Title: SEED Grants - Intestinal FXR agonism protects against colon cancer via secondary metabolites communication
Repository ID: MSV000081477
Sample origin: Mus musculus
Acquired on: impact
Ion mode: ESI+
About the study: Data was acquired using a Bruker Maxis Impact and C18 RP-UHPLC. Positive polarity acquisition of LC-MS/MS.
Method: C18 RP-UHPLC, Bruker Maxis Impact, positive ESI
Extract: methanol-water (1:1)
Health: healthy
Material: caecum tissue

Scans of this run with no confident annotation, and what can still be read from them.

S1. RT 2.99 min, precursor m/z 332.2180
m/z 86.0975|30, 86.1208|7, 105.0323|11, 110.0725|11, 120.0802|37 = C8H10N+, 128.1078|10, 129.1075|8, 130.0655|11 = C9H8N+, 132.1009|15 = C6H14NO2+, 149.0575|16 = C7H7N3O+•, 158.0563|6 = C5H8N3O3+, 173.1290|100 = C8H17N2O2+, 176.1039|8, 185.0915|8 = C8H13N2O3+, 199.1068|7 = C9H15N2O3+, 201.1222|13 = C9H17N2O3+, 219.1333|10 = C9H19N2O4+, 258.9031|7.
Ion C15H30N3O5+, likely [M+H]+ of C15H29N3O5; structure open. This scan alone may not settle the call. Estimated probability 0.88.

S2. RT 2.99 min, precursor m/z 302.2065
m/z 84.0451|8 = C4H6NO+, 86.0953|62 = C5H12N+, 87.1000|14, 102.0881|7, 120.0794|44, 126.0534|8, 129.1013|26 = C6H13N2O+, 132.0998|24, 143.1178|100 = C7H15N2O+, 144.1202|19, 171.1134|10 = C8H15N2O2+, 185.1648|11 = C10H21N2O+, 189.1235|10 = C8H17N2O3+, 200.1487|8, 202.1108|16, 245.1839|8, 272.0627|8, 286.1229|8.
Ion C14H28N3O4+, likely [M+H]+ of C14H27N3O4; structure open. This scan alone may not settle the call. Estimated probability 0.70.
Possible structures for C14H27N3O4 [M+H]+ (probability): Gly-Ile-Ile, CCC(C)C(NC(=O)C(NC(=O)CN)C(C)CC)C(=O)O: 0.15 | Val-Ala-Ile, CCC(C)C(NC(=O)C(C)NC(=O)C(N)C(C)C)C(=O)O: 0.09 | Gly-Leu-Ile, CCC(C)C(NC(=O)C(CC(C)C)NC(=O)CN)C(=O)O: 0.08 | Gly-Ile-Leu, CCC(C)C(NC(=O)CN)C(=O)NC(CC(C)C)C(=O)O: 0.05 | Ala-Val-Ile, CCC(C)C(NC(=O)C(NC(=O)C(C)N)C(C)C)C(=O)O: 0.04 | something else: 0.59

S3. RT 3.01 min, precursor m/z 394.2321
m/z 102.0556|11 = C4H8NO2+, 103.0564|8, 110.0704|15 = C5H8N3+, 120.0800|100 = C8H10N+, 121.0808|11, 129.1011|9 = C6H13N2O+, 130.0653|10 = C9H8N+, 136.0762|77 = C8H10NO+, 137.0808|13, 141.0655|21 = C6H9N2O2+, 175.1172|13, 177.1007|27, 189.1261|12 = C13H17O+, 199.1041|11, 212.1051|11, 219.1441|14, 235.1515|10, 373.2130|10.
Ion C20H32N3O5+, likely [M+H]+ of C20H31N3O5; structure open. This scan alone may not settle the call. Estimated probability 0.86.

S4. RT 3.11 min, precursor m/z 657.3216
m/z 120.0799|5 = C8H10N+, 181.0577|2 = C6H10N2NaO3+, 201.1211|2 = C7H18N2NaO3+, 215.1349|4, 243.1404|3, 270.1769|2 = C8H24N5O5+, 314.1754|2 = C19H24NO3+, 459.2229|4, 556.2761|19 = C28H38N5O7+, 557.2785|5, 558.2866|4 = C26H41N5NaO7+ loss of C4H5NO2, 595.3229|11, 596.3210|4, 597.3434|3, 613.3010|3, 615.3106|4 = C28H44N6NaO8+ loss of C2H2O, 639.3082|4 = C30H44N6NaO8+ loss of H2O, 657.3209|100 = C30H46N6NaO9+ precursor.
Ion C30H46N6NaO9+, likely [M+Na]+ of C30H46N6O9; structure open. This ion alone may not settle the call. Estimated probability 0.88.

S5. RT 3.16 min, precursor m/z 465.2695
m/z 110.0712|5 = C5H8N3+, 120.0800|36 = C8H10N+, 130.0666|8, 132.1018|5 = C6H14NO2+, 136.0758|100 = C8H10NO+, 137.0802|12, 143.1165|8, 170.0581|5, 173.1306|5, 201.1232|7 = C9H17N2O3+, 207.1134|74, 208.1194|6, 217.1400|5, 231.1686|13, 235.1071|27 = C12H15N2O3+, 249.1264|12 = C18H17O+, 263.1383|5 = C14H19N2O3+, 288.0790|5.
Ion C23H37N4O6+, likely [M+H]+ of C23H36N4O6; structure open. Estimated probability 0.79.

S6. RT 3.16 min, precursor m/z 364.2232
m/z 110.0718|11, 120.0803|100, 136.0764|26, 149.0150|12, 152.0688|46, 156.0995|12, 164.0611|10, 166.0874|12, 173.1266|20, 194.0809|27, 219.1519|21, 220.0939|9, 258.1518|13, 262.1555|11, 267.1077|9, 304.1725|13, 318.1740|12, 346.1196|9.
Tentative composition C19H30N3O4+.

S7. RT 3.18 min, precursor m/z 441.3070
m/z 116.0708|25 = C5H10NO2+, 120.0809|23 = C8H10N+, 140.1416|9, 167.1537|10 = C10H19N2+, 168.1387|8 = C10H18NO+, 183.1493|7 = C10H19N2O+, 185.1641|46 = C10H21N2O+, 187.1428|12 = C9H19N2O2+, 195.1494|100 = C11H19N2O+, 196.1362|21, 210.1489|8 = C12H20NO2+, 213.1606|21, 229.1536|48 = C11H21N2O3+, 298.2488|43 = C16H32N3O2+, 299.2496|10, 326.2439|40 = C17H32N3O3+, 327.2451|15, 441.3066|13 = C22H41N4O5+ precursor.
Ion C22H41N4O5+, likely [M+H]+ of C22H40N4O5; structure open. Estimated probability 0.71.

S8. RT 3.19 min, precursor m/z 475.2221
m/z 86.0971|21 = C5H12N+, 116.0724|12, 118.0841|12, 120.0795|17 = C8H10N+, 132.1014|11 = C6H14NO2+, 171.0753|26 = C7H11N2O3+, 183.1098|20, 183.1515|14, 184.0734|10, 187.1104|10 = C13H15O+, 197.1314|10 = C15H17+, 215.1437|17, 219.0800|33, 226.1255|10 = C12H20NOS+, 229.1186|10 = C10H17N2O4+, 229.1530|100, 230.1549|17, 243.1393|9.
Ion C20H35N4O7S+, likely [M+H]+ of C20H34N4O7S; structure open. This scan alone may not settle the call. Estimated probability 0.80.
Possible structures for C20H34N4O7S [M+H]+ (probability): CCC(C)C(NC(=O)C1CCCN1C(=O)C(CCSC)NC(=O)C(N)CC(=O)O)C(=O)O (in silico): 0.08 | CSCCC(NC(=O)C(N)CC(=O)O)C(=O)N1CCCC1C(=O)NC(CC(C)C)C(=O)O (in silico): 0.03 | something else: 0.89
